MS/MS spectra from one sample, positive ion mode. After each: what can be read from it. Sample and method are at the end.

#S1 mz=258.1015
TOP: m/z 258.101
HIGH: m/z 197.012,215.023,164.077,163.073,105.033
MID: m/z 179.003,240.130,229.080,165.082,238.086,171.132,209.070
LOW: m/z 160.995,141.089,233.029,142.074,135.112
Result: Reads as calcium adduct ion (CaC10H20NO4+). Confidence 0.52. tR 229 s.

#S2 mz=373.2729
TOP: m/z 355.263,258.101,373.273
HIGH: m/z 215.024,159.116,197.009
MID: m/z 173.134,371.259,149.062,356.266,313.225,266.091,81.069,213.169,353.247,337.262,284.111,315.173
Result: Composition C24H37O3+; not identified further. tR 240 s.

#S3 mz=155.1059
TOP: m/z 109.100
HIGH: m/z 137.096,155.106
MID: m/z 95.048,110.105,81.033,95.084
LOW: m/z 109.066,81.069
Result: Composition C9H15O2+; not identified further. This scan alone may not settle the call. tR 251 s.

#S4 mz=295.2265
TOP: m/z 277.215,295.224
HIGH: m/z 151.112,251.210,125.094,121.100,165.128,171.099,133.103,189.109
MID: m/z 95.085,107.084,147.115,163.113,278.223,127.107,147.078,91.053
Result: Composition C18H31O3+; not identified further. tR 243 s.

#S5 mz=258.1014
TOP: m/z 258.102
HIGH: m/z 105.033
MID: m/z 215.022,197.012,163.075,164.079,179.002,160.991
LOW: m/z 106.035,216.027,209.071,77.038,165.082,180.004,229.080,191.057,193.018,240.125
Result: Reads as calcium adduct ion (CaC10H20NO4+). Confidence 0.52. tR 234 s.

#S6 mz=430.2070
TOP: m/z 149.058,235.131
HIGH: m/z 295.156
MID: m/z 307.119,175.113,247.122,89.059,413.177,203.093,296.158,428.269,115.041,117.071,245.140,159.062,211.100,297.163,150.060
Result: Composition C20H32NO9+; not identified further. This scan alone may not settle the call. tR 248 s.

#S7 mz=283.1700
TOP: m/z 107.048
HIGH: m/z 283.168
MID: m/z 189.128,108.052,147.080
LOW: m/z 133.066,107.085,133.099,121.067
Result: C19H23O2+; most likely C19H22O2 as [M+H]+. No structure assigned. This scan alone may not settle the call. Confidence 0.72. tR 254 s.
Peak formulas, by exact mass: 107.048: C7H7O+; 147.080: C10H11O+; 283.168: C19H23O2+ (precursor)

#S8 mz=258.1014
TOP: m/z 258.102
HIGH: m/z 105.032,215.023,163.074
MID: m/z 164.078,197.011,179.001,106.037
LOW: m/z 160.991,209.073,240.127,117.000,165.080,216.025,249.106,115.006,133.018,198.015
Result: Reads as calcium adduct ion (CaC10H20NO4+). Confidence 0.52. tR 233 s.

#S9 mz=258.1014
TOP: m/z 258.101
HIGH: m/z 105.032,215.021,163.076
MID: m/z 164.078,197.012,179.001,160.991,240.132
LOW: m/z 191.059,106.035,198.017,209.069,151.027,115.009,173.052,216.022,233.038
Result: Reads as calcium adduct ion (CaC10H20NO4+). Confidence 0.52. tR 235 s.

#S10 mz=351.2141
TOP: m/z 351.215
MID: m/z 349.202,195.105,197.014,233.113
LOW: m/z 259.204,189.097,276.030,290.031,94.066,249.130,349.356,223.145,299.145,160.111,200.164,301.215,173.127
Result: Best ion formula, uncertain: C20H31O5+. This scan alone may not settle the call. tR 257 s.

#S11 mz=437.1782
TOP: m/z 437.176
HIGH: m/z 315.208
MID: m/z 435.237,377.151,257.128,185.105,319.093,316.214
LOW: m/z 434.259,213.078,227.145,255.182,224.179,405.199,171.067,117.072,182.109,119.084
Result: Best ion formula, uncertain: C20H30NaO9+. This scan alone may not settle the call. tR 244 s.

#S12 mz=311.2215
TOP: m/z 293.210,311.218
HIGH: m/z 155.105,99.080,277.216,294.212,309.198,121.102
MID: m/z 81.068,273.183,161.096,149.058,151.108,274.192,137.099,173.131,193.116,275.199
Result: Mass differences fit H2O to 293.210, 2 H2O to 275.199. Formula candidates: C18H31O4+ (44% of fragment height). If C18H31O4+: fragments: 293.210 C18H29O3+, 275.199 C18H27O2+, 161.096 C11H13O+, 99.080 C6H11O+. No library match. tR 257 s.

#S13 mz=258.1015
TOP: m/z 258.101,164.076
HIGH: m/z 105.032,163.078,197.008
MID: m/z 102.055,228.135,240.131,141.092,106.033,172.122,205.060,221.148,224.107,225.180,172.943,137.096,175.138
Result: Fragments with one fitting formula: 137.096 C9H13O+, 102.055 C4H8NO2+. No formula scored well. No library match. tR 230 s.

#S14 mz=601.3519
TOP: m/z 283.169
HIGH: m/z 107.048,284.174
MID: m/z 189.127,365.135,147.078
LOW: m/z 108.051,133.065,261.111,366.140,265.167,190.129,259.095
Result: Best ion formula, uncertain: C38H49O6+. Confidence 0.80. tR 252 s.
Peak formulas, by exact mass: 107.048: C7H7O+; 189.127: C13H17O+; 283.169: C19H23O2+; 365.135: C22H21O5+

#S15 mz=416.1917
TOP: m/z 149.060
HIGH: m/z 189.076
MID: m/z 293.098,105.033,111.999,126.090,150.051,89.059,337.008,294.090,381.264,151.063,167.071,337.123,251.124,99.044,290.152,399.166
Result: Best ion formula, uncertain: C20H26N5O5+. This scan alone may not settle the call. Confidence 0.82. tR 231 s.
Peak formulas, by exact mass: 99.044: C5H7O2+; 105.033: C7H5O+; 126.090: C7H12NO+; 149.060: C9H9O2+; 150.051: C3H8N3O4+; 293.098: C13H15N3O5+•; 399.166: C20H23N4O5+

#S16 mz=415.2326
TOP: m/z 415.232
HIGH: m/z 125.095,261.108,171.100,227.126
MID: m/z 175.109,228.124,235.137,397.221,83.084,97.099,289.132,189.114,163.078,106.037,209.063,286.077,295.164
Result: Composition C21H35O8+; not identified further. This scan alone may not settle the call. tR 253 s.

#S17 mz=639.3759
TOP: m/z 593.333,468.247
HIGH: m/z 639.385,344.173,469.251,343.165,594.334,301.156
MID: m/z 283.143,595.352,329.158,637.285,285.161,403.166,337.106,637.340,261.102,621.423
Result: C35H51N4O7+; most likely C35H50N4O7 as [M+H]+. No structure assigned. This scan alone may not settle the call. Confidence 0.72. tR 228 s.
Peak formulas, by exact mass: 261.102: C17H13N2O+; 283.143: C17H19N2O2+; 285.161: C22H21+; 301.156: C22H21O+; 343.165: C19H23N2O4+; 344.173: C22H22N3O+; 468.247: C26H34N3O5+; 593.333: C33H45N4O6+

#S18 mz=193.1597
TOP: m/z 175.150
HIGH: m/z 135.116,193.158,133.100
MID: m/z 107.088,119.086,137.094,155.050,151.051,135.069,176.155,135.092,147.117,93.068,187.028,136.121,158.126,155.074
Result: Composition C13H21O+; not identified further. This scan alone may not settle the call. tR 227 s.

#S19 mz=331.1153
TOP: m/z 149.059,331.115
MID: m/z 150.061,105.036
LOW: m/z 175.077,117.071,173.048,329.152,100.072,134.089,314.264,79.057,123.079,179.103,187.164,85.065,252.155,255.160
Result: Best ion formula, uncertain: C16H20NaO6+. Confidence 0.80. tR 248 s.
Peak formulas, by exact mass: 149.059: C9H9O2+; 331.115: C16H20NaO6+ (precursor)

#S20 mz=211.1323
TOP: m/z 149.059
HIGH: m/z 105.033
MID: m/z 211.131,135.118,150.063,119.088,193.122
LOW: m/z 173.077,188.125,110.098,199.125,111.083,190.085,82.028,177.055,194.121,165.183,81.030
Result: Composition C12H19O3+; not identified further. This scan alone may not settle the call. Confidence 0.97. tR 256 s.
Peak formulas, by exact mass: 105.033: C7H5O+; 149.059: C9H9O2+; 193.122: C12H17O2+; 211.131: C12H19O3+ (precursor)

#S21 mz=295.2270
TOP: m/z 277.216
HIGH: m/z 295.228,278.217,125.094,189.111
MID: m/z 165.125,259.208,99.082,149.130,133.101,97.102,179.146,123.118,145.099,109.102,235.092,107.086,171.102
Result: Composition C18H31O3+; not identified further. tR 241 s.

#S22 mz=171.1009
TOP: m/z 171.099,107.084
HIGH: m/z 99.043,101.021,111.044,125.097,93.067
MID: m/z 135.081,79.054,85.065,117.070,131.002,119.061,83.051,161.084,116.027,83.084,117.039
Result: Mass differences fit 3 H2O to 117.070, CH2O2 + H2O to 107.084. Fragments with one fitting formula: 111.044 C6H7O2+, 85.065 C5H9O+, 79.054 C6H7+. No formula scored well. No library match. tR 236 s.

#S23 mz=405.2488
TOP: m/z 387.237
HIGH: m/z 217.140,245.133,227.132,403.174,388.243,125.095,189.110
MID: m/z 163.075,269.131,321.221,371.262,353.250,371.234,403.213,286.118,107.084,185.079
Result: Composition C20H37O8+; not identified further. This scan alone may not settle the call. Much of the strong signal is not assigned to this ion. tR 240 s.

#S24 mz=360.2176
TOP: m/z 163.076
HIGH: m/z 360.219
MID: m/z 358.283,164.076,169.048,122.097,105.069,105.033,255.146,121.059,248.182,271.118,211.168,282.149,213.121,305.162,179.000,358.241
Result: Best ion formula, uncertain: C21H30NO4+. tR 256 s.

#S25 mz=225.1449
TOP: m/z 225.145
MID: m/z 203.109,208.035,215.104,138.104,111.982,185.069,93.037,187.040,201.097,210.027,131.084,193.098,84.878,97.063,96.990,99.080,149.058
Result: Fragments with one fitting formula: 99.080 C6H11O+. No formula scored well. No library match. tR 257 s.

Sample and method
Species: Homo sapiens
Mass spectrometer: maXis
Preparation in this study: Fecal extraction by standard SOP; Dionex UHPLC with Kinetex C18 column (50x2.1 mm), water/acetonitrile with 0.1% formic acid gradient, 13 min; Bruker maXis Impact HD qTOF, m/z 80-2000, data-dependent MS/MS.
Material: feces
Study: Danone fermentation study
Accession: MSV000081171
